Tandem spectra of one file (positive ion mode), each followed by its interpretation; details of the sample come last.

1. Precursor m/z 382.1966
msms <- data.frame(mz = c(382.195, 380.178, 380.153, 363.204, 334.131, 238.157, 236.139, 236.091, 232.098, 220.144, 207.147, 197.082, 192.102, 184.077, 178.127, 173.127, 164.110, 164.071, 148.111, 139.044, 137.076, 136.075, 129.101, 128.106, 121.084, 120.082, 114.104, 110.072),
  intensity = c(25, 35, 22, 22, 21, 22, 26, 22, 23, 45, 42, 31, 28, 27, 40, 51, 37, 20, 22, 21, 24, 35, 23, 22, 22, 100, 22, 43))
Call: Precursor loses C6H10O4 to 236.139, C6H10O5 to 220.144. Small ions: 120.082 C8H10N+. Commonly read as 120.082 (phenylalanine immonium), though other structures fit. Candidate ion formulas, none certain: C18H28N3O6+ (76% of fragment height). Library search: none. Retention time: 84 s.

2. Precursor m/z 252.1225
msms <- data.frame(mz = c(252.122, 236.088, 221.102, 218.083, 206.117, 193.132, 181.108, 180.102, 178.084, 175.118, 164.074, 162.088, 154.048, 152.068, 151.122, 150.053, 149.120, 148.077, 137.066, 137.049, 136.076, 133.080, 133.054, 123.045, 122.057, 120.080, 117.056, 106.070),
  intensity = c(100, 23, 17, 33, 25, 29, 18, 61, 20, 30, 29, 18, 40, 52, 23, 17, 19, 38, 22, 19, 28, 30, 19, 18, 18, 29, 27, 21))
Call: C13H18NO4+; most likely C13H17NO4 as [M+H]+. No structure assigned. Some main peaks are unassigned, so the spectrum may be mixed. Retention time: 89 s.

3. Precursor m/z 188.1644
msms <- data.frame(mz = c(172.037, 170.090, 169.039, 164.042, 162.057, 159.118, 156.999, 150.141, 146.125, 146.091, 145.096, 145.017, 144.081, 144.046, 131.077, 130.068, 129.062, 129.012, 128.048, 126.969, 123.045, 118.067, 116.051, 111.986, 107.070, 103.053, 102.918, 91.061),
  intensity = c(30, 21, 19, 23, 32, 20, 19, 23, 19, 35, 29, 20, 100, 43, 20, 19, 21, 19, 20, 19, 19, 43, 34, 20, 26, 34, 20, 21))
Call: Tentative composition C10H22NO2+. Some main peaks are unassigned, so the spectrum may be mixed. Retention time: 96 s.

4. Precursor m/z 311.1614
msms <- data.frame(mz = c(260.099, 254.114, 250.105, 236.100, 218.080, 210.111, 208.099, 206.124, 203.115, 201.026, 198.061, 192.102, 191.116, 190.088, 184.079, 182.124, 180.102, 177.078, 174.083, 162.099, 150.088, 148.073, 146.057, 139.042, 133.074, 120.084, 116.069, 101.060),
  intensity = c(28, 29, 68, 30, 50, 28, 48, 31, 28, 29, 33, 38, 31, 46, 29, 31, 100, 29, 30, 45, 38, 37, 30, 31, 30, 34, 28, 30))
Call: Small ions: 116.069 C5H10NO2+, 101.060 C5H9O2+. No confident formula. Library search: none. Retention time: 116 s.

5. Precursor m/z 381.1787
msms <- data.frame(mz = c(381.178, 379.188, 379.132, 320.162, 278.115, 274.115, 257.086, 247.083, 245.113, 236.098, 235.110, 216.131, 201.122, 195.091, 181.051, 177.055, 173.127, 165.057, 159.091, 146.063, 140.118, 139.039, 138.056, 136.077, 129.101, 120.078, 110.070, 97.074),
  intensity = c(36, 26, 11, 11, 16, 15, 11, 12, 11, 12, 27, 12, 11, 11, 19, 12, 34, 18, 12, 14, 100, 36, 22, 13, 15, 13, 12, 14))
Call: Small ions: 138.056 C7H8NO2+, 136.077 C8H10NO+. No confident formula. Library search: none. Retention time: 155 s.

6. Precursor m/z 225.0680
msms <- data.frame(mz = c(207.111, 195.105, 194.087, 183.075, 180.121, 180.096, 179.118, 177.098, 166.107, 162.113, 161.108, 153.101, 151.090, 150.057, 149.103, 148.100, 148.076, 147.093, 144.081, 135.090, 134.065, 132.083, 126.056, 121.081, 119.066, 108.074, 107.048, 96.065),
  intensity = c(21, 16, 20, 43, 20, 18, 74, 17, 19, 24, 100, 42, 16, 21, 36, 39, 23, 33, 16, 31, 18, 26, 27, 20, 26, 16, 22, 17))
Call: Small ions: 144.081 C10H10N+. No confident formula. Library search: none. Retention time: 159 s.

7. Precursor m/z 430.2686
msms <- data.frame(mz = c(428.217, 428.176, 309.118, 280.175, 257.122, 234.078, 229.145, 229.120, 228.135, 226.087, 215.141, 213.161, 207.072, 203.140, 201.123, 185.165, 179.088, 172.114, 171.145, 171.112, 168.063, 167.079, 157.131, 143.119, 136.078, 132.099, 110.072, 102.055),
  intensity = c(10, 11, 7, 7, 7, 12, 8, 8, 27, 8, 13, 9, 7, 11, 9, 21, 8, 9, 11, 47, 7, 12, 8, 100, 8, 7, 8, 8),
  ion = c(NA, NA, NA, NA, "C10H17N4O4+", NA, "C13H17N4+", NA, "C10H18N3O3+", "C14H12NO2+", NA, "C11H21N2O2+", "C5H11N4O5+", "C9H19N2O3+", "C9H17N2O3+", "C10H21N2O+", NA, NA, NA, "C8H15N2O2+", NA, NA, NA, NA, NA, NA, "C5H8N3+", "C4H8NO2+"))
Call: Tentative composition C19H36N5O6+. The call may need more than this one scan. Retention time: 161 s.

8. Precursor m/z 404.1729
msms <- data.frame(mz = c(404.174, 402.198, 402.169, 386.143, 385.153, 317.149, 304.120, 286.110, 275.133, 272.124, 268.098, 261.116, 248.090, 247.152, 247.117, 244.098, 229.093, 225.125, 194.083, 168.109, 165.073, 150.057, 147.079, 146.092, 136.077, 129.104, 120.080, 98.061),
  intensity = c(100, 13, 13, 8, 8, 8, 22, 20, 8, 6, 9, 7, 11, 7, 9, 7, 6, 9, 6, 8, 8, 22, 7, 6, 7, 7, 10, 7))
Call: Small ions: 98.061 C5H8NO+. Candidate ion formulas, none certain: C18H30NO7S+ (80% of fragment height). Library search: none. Retention time: 170 s.

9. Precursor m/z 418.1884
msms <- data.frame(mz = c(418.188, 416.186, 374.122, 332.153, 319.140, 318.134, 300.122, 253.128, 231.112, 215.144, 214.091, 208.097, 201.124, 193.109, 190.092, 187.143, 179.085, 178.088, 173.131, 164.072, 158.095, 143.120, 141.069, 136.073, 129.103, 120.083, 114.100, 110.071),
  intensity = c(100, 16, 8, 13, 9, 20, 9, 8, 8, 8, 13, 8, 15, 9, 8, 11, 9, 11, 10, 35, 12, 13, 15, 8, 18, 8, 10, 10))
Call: Small ions: 141.069 C11H9+, 129.103 C6H13N2O+. No confident formula. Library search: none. Retention time: 172 s.

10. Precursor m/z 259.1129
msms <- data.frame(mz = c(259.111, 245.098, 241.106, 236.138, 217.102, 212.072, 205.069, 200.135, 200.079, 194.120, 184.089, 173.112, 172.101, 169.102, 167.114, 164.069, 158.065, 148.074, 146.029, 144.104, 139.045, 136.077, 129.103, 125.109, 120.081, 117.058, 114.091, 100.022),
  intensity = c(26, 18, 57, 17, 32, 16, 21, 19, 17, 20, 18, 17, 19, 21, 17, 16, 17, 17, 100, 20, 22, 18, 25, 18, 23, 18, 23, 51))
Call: Precursor loses C2H2O to 217.102, C3H2O3 to 173.112. Small ions: 136.077 C8H10NO+, 129.103 C6H13N2O+, 120.081 C8H10N+. Commonly read as 136.077 (tyrosine immonium), 120.081 (phenylalanine immonium), though other structures fit. No confident formula. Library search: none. Retention time: 174 s.

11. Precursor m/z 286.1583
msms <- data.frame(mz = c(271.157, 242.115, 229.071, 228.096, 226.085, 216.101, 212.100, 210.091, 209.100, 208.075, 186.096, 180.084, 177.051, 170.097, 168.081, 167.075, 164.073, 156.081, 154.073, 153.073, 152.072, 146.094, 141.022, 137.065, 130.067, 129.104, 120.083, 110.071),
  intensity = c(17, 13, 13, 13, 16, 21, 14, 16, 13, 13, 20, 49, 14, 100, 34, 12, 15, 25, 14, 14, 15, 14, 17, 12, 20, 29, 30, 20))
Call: Small ions: 170.097 C12H12N+, 156.081 C11H10N+. No confident formula. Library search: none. Retention time: 177 s.

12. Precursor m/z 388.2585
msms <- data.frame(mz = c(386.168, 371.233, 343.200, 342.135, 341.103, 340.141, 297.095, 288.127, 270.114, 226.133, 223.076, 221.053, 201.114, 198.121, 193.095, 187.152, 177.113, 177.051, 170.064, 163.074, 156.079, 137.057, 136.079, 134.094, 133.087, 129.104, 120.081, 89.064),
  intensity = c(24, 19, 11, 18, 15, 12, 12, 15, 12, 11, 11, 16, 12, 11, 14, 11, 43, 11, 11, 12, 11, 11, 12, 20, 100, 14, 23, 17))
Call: Precursor loses NH3 to 371.233, C2H7N to 343.200. Small ions: 120.081 C8H10N+. Commonly read as 120.081 (phenylalanine immonium), though other structures fit. No confident formula. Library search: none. Retention time: 189 s.

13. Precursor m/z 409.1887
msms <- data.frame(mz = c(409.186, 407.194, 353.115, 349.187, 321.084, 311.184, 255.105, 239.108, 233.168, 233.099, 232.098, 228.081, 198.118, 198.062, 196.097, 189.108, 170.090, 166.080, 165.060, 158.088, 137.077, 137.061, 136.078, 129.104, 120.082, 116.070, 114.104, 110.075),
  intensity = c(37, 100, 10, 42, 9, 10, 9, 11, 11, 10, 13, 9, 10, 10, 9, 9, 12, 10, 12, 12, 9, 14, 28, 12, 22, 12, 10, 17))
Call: Small ions: 120.082 C8H10N+, 116.070 C5H10NO2+. Commonly read as 120.082 (phenylalanine immonium), though other structures fit. No confident formula. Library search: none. Retention time: 193 s.

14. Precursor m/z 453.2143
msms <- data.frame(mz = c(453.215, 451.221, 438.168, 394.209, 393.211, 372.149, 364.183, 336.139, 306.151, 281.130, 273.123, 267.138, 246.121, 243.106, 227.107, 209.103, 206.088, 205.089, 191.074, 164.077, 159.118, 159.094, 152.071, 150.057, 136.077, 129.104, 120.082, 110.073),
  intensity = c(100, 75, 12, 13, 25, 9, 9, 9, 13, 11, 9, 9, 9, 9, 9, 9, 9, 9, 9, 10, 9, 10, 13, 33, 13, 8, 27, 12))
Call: Small ions: 152.071 C8H10NO2+. No confident formula. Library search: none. Retention time: 207 s.

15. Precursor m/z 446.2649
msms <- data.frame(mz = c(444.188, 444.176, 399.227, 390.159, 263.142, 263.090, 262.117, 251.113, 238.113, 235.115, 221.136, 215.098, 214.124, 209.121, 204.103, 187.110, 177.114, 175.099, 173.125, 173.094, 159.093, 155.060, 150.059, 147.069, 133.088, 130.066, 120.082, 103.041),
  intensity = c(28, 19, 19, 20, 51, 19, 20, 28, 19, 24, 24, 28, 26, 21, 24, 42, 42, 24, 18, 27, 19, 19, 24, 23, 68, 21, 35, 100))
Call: Small ions: 130.066 C9H8N+, 120.082 C8H10N+. Commonly read as 130.066 (indole methylene), 120.082 (phenylalanine immonium), though other structures fit. No confident formula. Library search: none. Retention time: 210 s.

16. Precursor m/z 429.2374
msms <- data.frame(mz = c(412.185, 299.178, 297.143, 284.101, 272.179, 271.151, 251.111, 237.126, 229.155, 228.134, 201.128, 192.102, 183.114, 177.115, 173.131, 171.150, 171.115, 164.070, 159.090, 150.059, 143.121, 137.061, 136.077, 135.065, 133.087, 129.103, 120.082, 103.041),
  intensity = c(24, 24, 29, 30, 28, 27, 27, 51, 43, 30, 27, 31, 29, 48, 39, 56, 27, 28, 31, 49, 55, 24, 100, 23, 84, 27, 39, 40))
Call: Small ions: 171.150 C9H19N2O+, 129.103 C6H13N2O+. No confident formula. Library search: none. Retention time: 210 s.

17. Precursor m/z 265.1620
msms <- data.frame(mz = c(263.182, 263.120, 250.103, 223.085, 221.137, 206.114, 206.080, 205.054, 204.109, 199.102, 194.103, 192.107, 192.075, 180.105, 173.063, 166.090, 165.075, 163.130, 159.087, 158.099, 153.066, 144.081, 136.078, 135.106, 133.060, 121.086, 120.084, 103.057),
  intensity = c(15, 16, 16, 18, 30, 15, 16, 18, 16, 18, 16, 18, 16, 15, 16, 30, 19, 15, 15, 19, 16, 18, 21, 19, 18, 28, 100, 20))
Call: No confident formula. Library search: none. Retention time: 219 s.

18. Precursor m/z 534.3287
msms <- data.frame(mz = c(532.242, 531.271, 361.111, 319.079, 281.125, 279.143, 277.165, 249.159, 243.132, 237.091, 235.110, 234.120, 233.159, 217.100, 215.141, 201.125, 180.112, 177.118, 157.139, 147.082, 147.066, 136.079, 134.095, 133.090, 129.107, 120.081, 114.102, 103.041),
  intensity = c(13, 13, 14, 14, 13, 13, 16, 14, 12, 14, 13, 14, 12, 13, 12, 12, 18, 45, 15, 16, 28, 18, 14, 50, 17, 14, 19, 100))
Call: Small ions: 120.081 C8H10N+. No confident formula. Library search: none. Retention time: 231 s.

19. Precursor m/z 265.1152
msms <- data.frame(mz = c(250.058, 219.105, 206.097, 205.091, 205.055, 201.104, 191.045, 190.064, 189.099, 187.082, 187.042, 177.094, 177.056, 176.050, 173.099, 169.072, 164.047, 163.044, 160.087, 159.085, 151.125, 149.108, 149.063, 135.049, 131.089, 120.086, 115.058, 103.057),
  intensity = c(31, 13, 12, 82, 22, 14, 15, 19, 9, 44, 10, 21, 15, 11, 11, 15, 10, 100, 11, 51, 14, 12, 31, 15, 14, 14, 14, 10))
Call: No confident formula. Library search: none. Retention time: 233 s.

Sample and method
Listed for the study as a whole: Homo sapiens, Rattus norvegicus
Instrument: maXis
Preparation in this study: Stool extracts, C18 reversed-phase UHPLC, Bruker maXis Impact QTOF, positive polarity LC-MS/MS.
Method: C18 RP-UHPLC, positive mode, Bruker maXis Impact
Material: stool
Study: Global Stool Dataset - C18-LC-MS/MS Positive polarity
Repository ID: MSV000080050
